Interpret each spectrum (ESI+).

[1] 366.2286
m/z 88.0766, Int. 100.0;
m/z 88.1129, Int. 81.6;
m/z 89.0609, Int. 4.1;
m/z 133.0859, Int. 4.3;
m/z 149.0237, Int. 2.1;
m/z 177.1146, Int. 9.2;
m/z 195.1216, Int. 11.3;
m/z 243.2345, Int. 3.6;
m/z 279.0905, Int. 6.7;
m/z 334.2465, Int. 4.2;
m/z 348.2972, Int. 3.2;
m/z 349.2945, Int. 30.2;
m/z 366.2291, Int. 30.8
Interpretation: By mass alone: 88.1129 C5H14N+, 88.0766 C4H10NO+. No formula scored well. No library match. Observed at 1.6 min.

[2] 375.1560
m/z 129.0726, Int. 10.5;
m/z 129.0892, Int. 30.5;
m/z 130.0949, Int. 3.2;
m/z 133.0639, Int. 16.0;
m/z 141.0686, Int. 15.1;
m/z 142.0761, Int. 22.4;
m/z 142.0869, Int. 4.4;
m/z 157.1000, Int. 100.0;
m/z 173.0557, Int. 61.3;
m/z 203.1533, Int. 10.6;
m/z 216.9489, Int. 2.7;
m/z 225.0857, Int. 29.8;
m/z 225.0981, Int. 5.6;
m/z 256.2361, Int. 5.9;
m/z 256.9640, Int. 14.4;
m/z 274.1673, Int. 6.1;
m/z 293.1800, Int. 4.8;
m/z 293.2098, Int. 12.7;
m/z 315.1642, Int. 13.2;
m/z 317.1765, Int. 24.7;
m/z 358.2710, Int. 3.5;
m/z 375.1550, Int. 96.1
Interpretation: Ion C22H24NaO4+, likely [M+Na]+ of C22H24O4; structure open. A better scan would help confirm this. (p = 0.73). Observed at 1.6 min.
Peak assignments: 173.0557 C9H10NaO2+; 375.1550 precursor

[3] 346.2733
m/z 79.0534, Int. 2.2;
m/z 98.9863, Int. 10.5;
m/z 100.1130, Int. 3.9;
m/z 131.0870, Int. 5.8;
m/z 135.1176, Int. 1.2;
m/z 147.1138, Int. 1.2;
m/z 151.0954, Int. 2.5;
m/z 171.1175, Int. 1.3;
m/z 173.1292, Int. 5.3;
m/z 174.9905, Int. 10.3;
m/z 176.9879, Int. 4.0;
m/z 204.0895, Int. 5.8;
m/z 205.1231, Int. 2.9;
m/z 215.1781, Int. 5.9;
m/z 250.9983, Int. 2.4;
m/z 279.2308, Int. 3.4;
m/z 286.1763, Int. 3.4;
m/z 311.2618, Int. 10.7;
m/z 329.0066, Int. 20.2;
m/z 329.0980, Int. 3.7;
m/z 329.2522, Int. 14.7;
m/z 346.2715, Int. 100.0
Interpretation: Best ion formula, uncertain: C22H36NO2+. A better scan would help confirm this. Observed at 1.6 min.

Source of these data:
Organism or sample type: Ovis aries
Material: plasma
Dose: high
Treatment: gestational BPA
Dataset: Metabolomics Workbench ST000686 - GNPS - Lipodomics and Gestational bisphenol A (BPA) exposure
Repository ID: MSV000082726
